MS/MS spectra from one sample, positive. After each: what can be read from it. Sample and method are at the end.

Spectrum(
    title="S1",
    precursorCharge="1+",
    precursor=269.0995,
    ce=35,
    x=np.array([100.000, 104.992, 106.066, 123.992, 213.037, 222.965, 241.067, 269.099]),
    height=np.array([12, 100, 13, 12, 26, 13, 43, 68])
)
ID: Composition C17H17OS+; not identified further. A better scan would help confirm this. Some main peaks are unassigned, so the spectrum may be mixed. Eluted at 737 s.

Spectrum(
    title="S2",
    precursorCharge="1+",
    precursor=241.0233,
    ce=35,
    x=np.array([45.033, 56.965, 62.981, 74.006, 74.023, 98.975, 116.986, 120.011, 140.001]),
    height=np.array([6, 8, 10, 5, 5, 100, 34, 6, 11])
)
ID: By mass alone: 74.023 C2H4NO2+, 45.033 C2H5O+. Eluted at 737 s.

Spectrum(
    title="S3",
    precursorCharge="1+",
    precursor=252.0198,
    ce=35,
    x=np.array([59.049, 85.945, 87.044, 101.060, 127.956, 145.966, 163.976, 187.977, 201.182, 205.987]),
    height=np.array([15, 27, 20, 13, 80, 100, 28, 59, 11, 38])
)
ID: Reads as inorganic or metal-containing ion. Eluted at 737 s.

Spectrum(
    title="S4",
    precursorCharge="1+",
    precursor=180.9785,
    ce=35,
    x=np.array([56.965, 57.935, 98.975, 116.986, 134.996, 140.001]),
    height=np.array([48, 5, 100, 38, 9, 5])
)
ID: Reads as inorganic or metal-containing ion. The spectrum may be mixed. Eluted at 737 s.

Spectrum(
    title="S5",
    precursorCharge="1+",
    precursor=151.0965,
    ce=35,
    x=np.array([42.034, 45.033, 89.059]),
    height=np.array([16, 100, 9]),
    annotation=["", "C2H5O+", "C4H9O2+"]
)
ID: [M+H]+ of C6H14O4, probably Triethylene glycol, OCCOCCOCCO. Eluted at 737 s.
Structure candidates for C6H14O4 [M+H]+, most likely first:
  0.77 Triethylene glycol, OCCOCCOCCO
  0.23 something else

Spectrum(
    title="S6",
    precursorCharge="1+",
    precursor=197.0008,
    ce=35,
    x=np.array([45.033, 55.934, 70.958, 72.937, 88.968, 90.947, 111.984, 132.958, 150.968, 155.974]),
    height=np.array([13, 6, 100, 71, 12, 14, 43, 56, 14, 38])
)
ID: Reads as inorganic or metal-containing ion. Eluted at 738 s.

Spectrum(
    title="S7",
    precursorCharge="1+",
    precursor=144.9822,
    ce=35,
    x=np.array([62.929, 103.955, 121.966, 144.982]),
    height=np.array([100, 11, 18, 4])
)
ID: Reads as inorganic or metal-containing ion. Eluted at 738 s.

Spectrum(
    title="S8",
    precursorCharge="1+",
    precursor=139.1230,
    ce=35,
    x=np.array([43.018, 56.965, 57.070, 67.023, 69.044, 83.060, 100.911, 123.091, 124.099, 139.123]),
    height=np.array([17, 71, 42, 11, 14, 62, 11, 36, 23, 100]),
    annotation=["", "", "C4H9+", "", "C3H5N2+", "C4H7N2+", "", "C7H11N2+", "", "precursor"]
)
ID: Composition C8H15N2+; not identified further. Eluted at 738 s.

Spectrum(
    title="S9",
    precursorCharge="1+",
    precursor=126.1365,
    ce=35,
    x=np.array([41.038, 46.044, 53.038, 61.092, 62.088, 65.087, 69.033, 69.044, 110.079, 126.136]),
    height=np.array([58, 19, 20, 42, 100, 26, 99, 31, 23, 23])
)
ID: Unassigned. Eluted at 739 s.

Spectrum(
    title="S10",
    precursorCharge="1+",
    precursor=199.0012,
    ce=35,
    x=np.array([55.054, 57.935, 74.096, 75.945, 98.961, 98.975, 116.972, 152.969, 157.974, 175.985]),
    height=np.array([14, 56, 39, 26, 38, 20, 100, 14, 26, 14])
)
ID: Reads as inorganic or metal-containing ion. Eluted at 739 s.

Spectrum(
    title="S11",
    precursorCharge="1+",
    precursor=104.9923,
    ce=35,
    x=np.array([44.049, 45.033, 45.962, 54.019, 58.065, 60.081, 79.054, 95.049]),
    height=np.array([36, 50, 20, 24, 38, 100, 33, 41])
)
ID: No confident match or formula. Eluted at 739 s.

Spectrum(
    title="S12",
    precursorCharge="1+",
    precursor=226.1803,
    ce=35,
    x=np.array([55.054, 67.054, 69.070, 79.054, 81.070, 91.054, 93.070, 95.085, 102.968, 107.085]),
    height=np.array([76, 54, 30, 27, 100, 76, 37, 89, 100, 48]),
    annotation=["C4H7+", "C5H7+", "C5H9+", "C6H7+", "C6H9+", "C7H7+", "C7H9+", "C7H11+", "", "C8H11+"]
)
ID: Composition C13H24NO2+; not identified further. Eluted at 740 s.

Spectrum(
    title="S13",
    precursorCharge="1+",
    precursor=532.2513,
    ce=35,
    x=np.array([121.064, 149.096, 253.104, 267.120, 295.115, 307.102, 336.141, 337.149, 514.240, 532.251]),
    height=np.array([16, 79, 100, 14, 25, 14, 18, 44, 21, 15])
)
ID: Losses from the precursor: H2O to 514.240. Ranked ion formulas (unconfirmed): C26H39NNaO9+ 0.78. If right, neutral C26H39NO9, [M+Na]+. Assuming C26H39NNaO9+: main product ions: 514.240 C26H37NNaO8+, 337.149 C14H25O9+, 336.141 C15H23NNaO6+, 295.115 C13H20NaO6+, 267.120 C12H20NaO5+, 253.104 C11H18NaO5+, 149.096 C10H13O+, 121.064 C8H9O+. Eluted at 740 s.

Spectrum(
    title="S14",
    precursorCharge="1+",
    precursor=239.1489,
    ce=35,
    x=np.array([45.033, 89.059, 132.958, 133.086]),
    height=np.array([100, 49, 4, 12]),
    annotation=["C2H5O+", "C4H9O2+", "", "C6H13O3+"]
)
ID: [M+H]+ of C10H22O6; probably pentaethylene glycol, OCCOCCOCCOCCOCCO or a near isomer. Eluted at 740 s.
Structure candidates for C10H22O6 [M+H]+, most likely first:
  0.48 pentaethylene glycol, OCCOCCOCCOCCOCCO
  0.52 something else

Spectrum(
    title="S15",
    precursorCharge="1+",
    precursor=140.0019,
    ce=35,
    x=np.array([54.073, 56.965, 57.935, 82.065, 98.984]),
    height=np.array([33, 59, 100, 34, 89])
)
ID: Reads as inorganic or metal-containing ion. Eluted at 740 s.

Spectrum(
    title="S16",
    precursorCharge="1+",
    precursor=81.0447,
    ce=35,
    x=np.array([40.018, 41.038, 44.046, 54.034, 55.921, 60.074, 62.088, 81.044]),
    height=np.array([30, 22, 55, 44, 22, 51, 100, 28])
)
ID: Tentative composition C4H5N2+. Some main peaks are unassigned, so the spectrum may be mixed. Eluted at 741 s.

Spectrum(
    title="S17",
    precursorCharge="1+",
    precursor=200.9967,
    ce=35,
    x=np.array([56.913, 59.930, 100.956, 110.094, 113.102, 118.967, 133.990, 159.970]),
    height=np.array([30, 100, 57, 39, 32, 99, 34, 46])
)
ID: Reads as inorganic or metal-containing ion. Eluted at 741 s.

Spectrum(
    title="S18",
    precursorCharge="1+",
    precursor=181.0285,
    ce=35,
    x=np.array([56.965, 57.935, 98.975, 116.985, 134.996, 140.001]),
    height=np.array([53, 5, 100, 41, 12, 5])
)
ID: Reads as inorganic or metal-containing ion. Eluted at 741 s.

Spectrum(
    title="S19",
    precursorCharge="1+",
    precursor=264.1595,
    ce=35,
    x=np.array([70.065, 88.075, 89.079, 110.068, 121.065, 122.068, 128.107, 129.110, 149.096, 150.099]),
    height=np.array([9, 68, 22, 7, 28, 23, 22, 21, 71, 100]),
    annotation=["C4H8N+", "C4H10NO+", "", "", "C8H9O+", "", "C7H14NO+", "", "C10H13O+", ""]
)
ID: Ion C15H22NO3+, likely [M+H]+ of C15H21NO3; structure open. Eluted at 742 s.
Structure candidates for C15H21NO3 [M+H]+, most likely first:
  0.27 1-(4-methoxyphenyl)-2-methyl-2-morpholin-4-ylpropan-1-one, COc1ccc(C(=O)C(C)(C)N2CCOCC2)cc1
  0.05 1-(3-methoxyphenyl)-2-methyl-2-morpholin-4-ylpropan-1-one, COc1cccc(C(=O)C(C)(C)N2CCOCC2)c1
  0.04 2-(4-methoxyphenyl)-2-methyl-1-morpholin-4-ylpropan-1-one, COc1ccc(C(C)(C)C(=O)N2CCOCC2)cc1
  0.64 something else

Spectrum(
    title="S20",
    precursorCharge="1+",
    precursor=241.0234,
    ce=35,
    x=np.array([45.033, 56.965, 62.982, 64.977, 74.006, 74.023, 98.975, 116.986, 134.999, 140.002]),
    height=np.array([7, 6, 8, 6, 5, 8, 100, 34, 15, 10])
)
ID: By mass alone: 74.023 C2H4NO2+, 45.033 C2H5O+. Eluted at 742 s.

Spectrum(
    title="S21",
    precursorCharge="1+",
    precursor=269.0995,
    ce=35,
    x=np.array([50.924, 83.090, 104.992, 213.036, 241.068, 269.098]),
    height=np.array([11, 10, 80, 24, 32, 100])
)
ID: Composition C17H17OS+; not identified further. A better scan would help confirm this. Eluted at 742 s.

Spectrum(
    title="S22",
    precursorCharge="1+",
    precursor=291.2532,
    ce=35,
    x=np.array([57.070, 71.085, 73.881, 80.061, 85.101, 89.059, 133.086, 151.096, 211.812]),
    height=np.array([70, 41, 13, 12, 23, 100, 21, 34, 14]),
    annotation=["C4H9+", "C5H11+", "", "", "C6H13+", "", "", "C6H15O4+", ""]
)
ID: [M+H]+ of C16H34O4; probably 2-[2-(2-decoxyethoxy)ethoxy]ethanol, CCCCCCCCCCOCCOCCOCCO or a near isomer. Eluted at 742 s.
Structure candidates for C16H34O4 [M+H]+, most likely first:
  0.72 2-[2-(2-decoxyethoxy)ethoxy]ethanol, CCCCCCCCCCOCCOCCOCCO
  0.28 something else

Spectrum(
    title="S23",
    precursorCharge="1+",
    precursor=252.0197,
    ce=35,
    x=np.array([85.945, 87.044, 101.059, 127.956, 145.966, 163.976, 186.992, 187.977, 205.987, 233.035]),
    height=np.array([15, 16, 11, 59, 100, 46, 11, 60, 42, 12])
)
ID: Reads as inorganic or metal-containing ion. Eluted at 742 s.

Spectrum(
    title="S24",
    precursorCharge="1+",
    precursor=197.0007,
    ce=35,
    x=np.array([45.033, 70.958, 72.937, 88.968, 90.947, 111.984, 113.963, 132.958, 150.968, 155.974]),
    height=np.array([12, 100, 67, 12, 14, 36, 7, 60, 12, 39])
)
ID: Reads as inorganic or metal-containing ion. Eluted at 742 s.

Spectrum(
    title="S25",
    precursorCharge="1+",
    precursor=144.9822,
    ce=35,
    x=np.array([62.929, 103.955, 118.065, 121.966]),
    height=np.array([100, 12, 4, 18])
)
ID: Reads as inorganic or metal-containing ion. Eluted at 742 s.

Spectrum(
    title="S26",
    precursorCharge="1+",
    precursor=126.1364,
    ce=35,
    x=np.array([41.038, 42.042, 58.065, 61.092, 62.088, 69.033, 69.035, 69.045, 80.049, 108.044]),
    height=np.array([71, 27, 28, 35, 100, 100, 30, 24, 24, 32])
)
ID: Unknown. Eluted at 743 s.

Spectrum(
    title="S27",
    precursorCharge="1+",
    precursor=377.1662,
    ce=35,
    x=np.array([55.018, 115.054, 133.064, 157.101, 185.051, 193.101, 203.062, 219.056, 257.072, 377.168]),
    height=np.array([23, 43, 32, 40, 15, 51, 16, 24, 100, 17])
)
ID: Tentative composition C24H26O2P+. Eluted at 744 s.

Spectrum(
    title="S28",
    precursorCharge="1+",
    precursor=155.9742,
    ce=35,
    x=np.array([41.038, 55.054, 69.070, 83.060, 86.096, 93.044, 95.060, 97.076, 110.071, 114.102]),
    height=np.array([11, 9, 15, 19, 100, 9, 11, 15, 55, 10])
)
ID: No confident match or formula. Eluted at 744 s.

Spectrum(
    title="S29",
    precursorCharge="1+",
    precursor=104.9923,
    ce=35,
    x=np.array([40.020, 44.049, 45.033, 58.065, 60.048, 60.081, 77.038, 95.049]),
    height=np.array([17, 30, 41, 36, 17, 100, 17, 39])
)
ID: No annotation. Eluted at 744 s.

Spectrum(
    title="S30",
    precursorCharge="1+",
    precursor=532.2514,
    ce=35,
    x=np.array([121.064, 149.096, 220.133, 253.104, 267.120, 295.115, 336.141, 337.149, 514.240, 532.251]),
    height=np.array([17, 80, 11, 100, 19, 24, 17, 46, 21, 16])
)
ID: Losses from the precursor: H2O to 514.240. Ranked ion formulas (unconfirmed): C26H39NNaO9+ 0.80. If right, neutral C26H39NO9, [M+Na]+. Assuming C26H39NNaO9+: peaks explained: 514.240 C26H37NNaO8+, 337.149 C14H25O9+, 336.141 C15H23NNaO6+, 295.115 C13H20NaO6+, 267.120 C12H20NaO5+, 253.104 C11H18NaO5+, 220.133 C13H18NO2+, 149.096 C10H13O+, 121.064 C8H9O+. Eluted at 745 s.

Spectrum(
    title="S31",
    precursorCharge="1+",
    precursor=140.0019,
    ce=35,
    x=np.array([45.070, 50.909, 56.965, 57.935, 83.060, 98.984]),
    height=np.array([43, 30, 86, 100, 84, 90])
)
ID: Reads as inorganic or metal-containing ion. Eluted at 745 s.

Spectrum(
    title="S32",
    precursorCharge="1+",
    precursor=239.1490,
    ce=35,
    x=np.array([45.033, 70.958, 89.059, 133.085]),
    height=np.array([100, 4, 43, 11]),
    annotation=["C2H5O+", "", "C4H9O2+", "C6H13O3+"]
)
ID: [M+H]+ of C10H22O6; probably pentaethylene glycol, OCCOCCOCCOCCOCCO or a near isomer. Eluted at 745 s.
Structure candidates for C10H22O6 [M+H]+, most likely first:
  0.49 pentaethylene glycol, OCCOCCOCCOCCOCCO
  0.51 something else

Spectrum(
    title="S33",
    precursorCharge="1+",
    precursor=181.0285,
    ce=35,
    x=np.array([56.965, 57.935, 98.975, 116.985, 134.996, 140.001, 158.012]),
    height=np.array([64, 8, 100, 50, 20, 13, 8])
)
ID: Reads as inorganic or metal-containing ion. Eluted at 746 s.

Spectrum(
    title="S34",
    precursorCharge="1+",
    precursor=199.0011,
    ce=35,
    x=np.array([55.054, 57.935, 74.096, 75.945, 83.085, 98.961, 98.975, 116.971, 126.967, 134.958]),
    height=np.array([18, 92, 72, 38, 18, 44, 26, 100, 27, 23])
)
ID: Reads as inorganic or metal-containing ion. Eluted at 746 s.

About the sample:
Sample origin: Homo sapiens
Instrument: Thermo Orbitrap Fusion Lumos Tribrid
Method: HILIC positive
Material: bone marrow serum
Clinical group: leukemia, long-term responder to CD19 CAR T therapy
Time: day 28 after CAR T infusion
Treatment: CD19 CAR T cell therapy
Sample: sample source: Bone marrow serum
Dataset: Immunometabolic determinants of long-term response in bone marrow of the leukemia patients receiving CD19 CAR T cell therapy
